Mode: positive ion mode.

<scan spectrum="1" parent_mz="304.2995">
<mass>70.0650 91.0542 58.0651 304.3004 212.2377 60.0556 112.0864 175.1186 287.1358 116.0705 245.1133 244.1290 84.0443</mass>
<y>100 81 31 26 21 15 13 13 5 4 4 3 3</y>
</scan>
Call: Tentatively Benzododecinium, CCCCCCCCCCCC[N+](C)(C)Cc1ccccc1 or a related isomer (C21H38N, [M]+). The call may need more than this one scan. The spectrum may be mixed. Retention 911 s. Collision energy 50.
Peaks: m/z 304.3004 precursor; m/z 212.2377 C14H30N+ (loss of C7H8); m/z 91.0542 C7H7+; m/z 70.0650 C4H8N+; m/z 58.0651 C3H8N+
Possible structures for C21H38N [M]+ (probability): Benzododecinium, CCCCCCCCCCCC[N+](C)(C)Cc1ccccc1 0.50; none of these 0.50

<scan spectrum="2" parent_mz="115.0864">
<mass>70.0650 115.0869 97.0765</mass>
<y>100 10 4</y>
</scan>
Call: Likely formula C5H10N2O ([M+H]+, ion C5H11N2O+). Class: Carboxylic acids and derivatives. Retention 911 s. Collision energy 50.
Peaks: m/z 115.0869 precursor; m/z 97.0765 C5H9N2+ (loss of H2O); m/z 70.0650 C4H8N+ (loss of CH3NO)
Possible structures (probability): 3-aminopiperidin-2-one, NC1CCCNC1=O as [M+H]+ 0.28; Ornithine, NCCCC(N)C(=O)O as [M+H-H2O]+ 0.18; none of these 0.54

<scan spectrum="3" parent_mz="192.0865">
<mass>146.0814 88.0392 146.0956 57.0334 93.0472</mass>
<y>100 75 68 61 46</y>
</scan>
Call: Likely formula C7H13NO5 ([M+H]+, ion C7H14NO5+). Class: Carboxylic acids and derivatives. Retention 912 s. Collision energy 50.
Peaks: m/z 146.0814 C6H12NO3+ (loss of CH2O2); m/z 88.0392 C3H6NO2+; m/z 57.0334 C3H5O+
Possible structures for C7H13NO5 [M+H]+ (probability): 2-(1-carboxyethylamino)-4-hydroxybutanoic acid, CC(NC(CCO)C(=O)O)C(=O)O 0.10; 2-[carboxymethyl(2-hydroxypropyl)amino]acetic acid, CC(O)CN(CC(=O)O)CC(=O)O 0.03; none of these 0.87

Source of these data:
Species: Escherichia coli
Mass spectrometer: Thermo Orbitrap Exploris 240
Strain: clinical isolate
Time: 2 h
Dose: 4x MIC
Material: culture supernatant
Project: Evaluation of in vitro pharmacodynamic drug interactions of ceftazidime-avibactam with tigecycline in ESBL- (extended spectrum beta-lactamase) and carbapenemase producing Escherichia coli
